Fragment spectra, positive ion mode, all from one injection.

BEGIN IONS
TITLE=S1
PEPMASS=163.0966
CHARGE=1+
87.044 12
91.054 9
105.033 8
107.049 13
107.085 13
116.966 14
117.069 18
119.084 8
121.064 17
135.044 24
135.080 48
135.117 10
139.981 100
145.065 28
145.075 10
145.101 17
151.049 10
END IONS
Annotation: Tentative composition C7H15O4+. May be an in-source fragment. Retention time: 1.5 min.

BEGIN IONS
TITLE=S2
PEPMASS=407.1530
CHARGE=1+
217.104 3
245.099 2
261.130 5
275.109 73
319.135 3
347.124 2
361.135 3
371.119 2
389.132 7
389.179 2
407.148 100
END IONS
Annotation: Losses from the precursor: C5H8O4 to 275.109. Formula candidates: C22H23N4O2S+ (64% of fragment height). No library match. Retention time: 2.4 min.

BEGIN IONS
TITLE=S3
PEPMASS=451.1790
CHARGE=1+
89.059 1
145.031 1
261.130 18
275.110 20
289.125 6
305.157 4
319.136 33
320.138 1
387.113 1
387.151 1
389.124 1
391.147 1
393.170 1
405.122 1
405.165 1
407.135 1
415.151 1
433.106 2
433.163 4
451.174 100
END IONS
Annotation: Losses from the precursor: C5H8O4 to 319.136, C6H10O5 to 289.125. Formula candidates: C24H27N4O3S+ (70% of fragment height). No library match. Retention time: 2.8 min.

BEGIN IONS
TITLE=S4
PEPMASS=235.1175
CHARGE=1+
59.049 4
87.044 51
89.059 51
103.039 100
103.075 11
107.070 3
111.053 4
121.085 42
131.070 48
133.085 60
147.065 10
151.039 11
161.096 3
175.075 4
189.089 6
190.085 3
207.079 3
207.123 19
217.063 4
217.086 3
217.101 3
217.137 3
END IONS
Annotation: Losses from the precursor: C5H8O4 to 103.075, C6H10O4 to 89.059. Formula candidates: C10H19O6+ (75% of fragment height). Top candidate: [M+H]+ of C10H18O6. Under C10H19O6+: peaks explained: 151.039 C8H7O3+, 147.065 C6H11O4+, 133.085 C6H13O3+, 131.070 C6H11O3+, 121.085 C5H13O3+, 103.075 C5H11O2+, 103.039 C4H7O3+, 89.059 C4H9O2+, 87.044 C4H7O2+, 59.049 C3H7O+. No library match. Retention time: 2.8 min.

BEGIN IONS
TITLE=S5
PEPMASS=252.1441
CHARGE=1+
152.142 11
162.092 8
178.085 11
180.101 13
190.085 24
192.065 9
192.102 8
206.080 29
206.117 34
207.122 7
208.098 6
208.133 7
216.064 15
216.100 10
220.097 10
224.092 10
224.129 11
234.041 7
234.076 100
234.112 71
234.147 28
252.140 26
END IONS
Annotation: The ion is C10H22NO6+. This ion alone may not settle the call. Retention time: 2.8 min.

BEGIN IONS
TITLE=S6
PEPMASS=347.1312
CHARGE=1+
289.125 6 C11H22NaO7+ loss of C2H2O2
290.128 1
329.141 1
347.130 100 C13H24NaO9+ precursor
END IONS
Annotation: Tentative composition C13H24NaO9+. Estimated probability 0.83. Retention time: 3.5 min.

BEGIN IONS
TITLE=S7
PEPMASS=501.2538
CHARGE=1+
66.946 8
87.044 34 C4H7O2+
89.059 68 C4H9O2+
90.063 17
103.039 100 C4H7O3+
104.042 20
117.055 14 C5H9O3+
131.070 20 C6H11O3+
133.085 93 C6H13O3+
134.089 27
135.081 12 C9H11O+
147.065 27 C6H11O4+
175.097 13
177.113 17
178.116 9
191.092 14
261.130 24
265.086 8
312.860 8
319.134 13
455.180 12
483.161 33
END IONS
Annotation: Tentative composition C21H41O13+. Estimated probability 0.83. Retention time: 4.4 min.

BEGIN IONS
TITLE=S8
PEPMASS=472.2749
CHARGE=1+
87.044 37 C4H7O2+
89.059 70 C4H9O2+
90.063 2
103.038 100 C4H7O3+
103.075 5 C5H11O2+
104.042 2
107.070 5 C4H11O3+
121.086 6 C5H13O3+
131.070 27 C6H11O3+
133.085 87 C6H13O3+
134.089 3
147.065 26 C6H11O4+
147.101 3
163.096 7 C7H15O4+
175.096 18 C8H15O4+
177.112 20 C8H17O4+
191.091 17 C8H15O5+
207.122 8 C9H19O5+
219.122 6 C10H19O5+
235.117 6 C10H19O6+
275.110 5
472.280 9
END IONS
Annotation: C20H42NO11+; most likely C20H38O11 as [M+NH4]+. No structure assigned. Estimated probability 0.84. Retention time: 4.4 min.
Structure candidates for C20H38O11 [M+NH4]+, most likely first: O=C1COCCOCCOCCOCCOCCOCCOCCOCCOCCO1 (in silico), p=15%; C=COCCOCCOCCOCCOCCOCCOCCOCCOCC(=O)O, p=3%; other, p=82%

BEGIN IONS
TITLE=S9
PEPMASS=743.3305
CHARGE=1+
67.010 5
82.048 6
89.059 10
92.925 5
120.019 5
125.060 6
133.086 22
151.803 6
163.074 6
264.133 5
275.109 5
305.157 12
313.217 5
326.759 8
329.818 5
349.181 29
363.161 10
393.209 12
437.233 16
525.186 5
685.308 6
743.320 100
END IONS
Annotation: Small ions: 133.086 C6H13O3+, 89.059 C4H9O2+. No confident formula. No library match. Retention time: 4.6 min.

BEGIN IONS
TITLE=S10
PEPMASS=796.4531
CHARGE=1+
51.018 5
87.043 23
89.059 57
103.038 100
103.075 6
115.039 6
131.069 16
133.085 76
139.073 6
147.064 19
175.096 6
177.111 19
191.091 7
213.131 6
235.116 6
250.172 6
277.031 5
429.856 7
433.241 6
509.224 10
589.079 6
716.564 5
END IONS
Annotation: Small ions: 133.085 C6H13O3+, 103.075 C5H11O2+, 103.038 C4H7O3+, 89.059 C4H9O2+, 87.043 C4H7O2+. No confident formula. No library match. Retention time: 4.7 min.

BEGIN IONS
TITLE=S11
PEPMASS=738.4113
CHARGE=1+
59.049 5 C3H7O+
87.043 8 C4H7O2+
89.059 18 C4H9O2+
103.038 26 C4H7O3+
103.075 3
117.054 100 C5H9O3+
131.070 3
133.085 17 C6H13O3+
140.107 2
147.064 5 C6H11O4+
161.080 10 C7H13O4+
177.112 2
END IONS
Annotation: Tentatively COC(=O)COCCOCCOCCOCCOCCOCCOCCOCCOCCOCCOCCOCCOCCOCC(=O)O (C31H60O18, [M+NH4]+). Likely class: Carboxylic acids and derivatives. Estimated probability 0.54. Retention time: 5.1 min.
Structure candidates for C31H60O18 [M+NH4]+, most likely first: COC(=O)COCCOCCOCCOCCOCCOCCOCCOCCOCCOCCOCCOCCOCCOCC(=O)O, p=54%; other, p=46%

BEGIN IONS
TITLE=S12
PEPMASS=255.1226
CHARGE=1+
95.085 13 C7H11+ loss of C6H8O5
111.080 8 C7H11O+ loss of C6H8O4
153.054 19 C8H9O3+ loss of C5H10O2
181.049 37 C9H9O4+ loss of C4H10O
181.085 9 C10H13O3+ loss of C3H6O2
183.018 13
185.095 8
191.105 9 C12H15O2+ loss of CH2O2 + H2O
195.117 16
197.132 8
199.095 32 C10H15O4+ loss of C3H4O
199.111 11
209.096 10
209.116 100 C12H17O3+ loss of CH2O2
213.090 11
213.127 17
219.174 8
227.105 14
227.142 24
237.110 56 C13H17O4+ loss of H2O
237.127 10
237.162 9
END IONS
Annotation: C13H19O5+; most likely C13H18O5 as [M+H]+. No structure assigned. Estimated probability 0.89. Retention time: 8.1 min.

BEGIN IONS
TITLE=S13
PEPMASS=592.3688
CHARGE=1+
89.059 3
124.005 2
133.085 4 C6H13O3+
141.054 2
209.117 10 C12H17O3+
237.111 100 C13H17O4+
265.179 4
281.137 11 C15H21O5+
283.173 3
293.174 59 C17H25O4+
334.240 10
337.200 30
352.248 5 C20H34NO4+
END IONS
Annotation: Tentative composition C29H54NO11+. Retention time: 8.4 min.

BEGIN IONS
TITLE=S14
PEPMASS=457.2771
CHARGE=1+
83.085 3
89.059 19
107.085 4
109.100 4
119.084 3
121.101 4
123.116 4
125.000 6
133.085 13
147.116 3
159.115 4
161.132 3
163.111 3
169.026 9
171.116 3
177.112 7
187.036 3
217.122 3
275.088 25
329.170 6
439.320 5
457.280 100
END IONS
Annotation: Small ions: 171.116 C13H15+, 163.111 C11H15O+, 161.132 C12H17+, 147.116 C11H15+, 133.085 C6H13O3+, 123.116 C9H15+, 121.101 C9H13+, 119.084 C9H11+, 109.100 C8H13+, 107.085 C8H11+, 89.059 C4H9O2+, 83.085 C6H11+. No confident formula. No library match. Retention time: 8.5 min.

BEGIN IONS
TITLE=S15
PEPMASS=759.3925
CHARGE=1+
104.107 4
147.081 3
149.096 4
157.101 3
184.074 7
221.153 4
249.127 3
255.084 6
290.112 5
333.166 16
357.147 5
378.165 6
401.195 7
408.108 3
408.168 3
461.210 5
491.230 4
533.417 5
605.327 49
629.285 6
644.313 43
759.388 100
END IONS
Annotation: Small ions: 157.101 C12H13+, 104.107 C5H14NO+. No confident formula. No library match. Retention time: 9.5 min.

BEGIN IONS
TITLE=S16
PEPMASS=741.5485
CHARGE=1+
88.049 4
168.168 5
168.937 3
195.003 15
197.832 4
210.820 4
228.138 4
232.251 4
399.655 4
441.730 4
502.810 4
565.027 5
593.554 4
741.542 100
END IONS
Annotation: Tentative composition C40H78NaO10+. This ion alone may not settle the call. Retention time: 12.8 min.

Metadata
Source given for the study: environmental samples
Instrument: LTQ Orbitrap Elite
Study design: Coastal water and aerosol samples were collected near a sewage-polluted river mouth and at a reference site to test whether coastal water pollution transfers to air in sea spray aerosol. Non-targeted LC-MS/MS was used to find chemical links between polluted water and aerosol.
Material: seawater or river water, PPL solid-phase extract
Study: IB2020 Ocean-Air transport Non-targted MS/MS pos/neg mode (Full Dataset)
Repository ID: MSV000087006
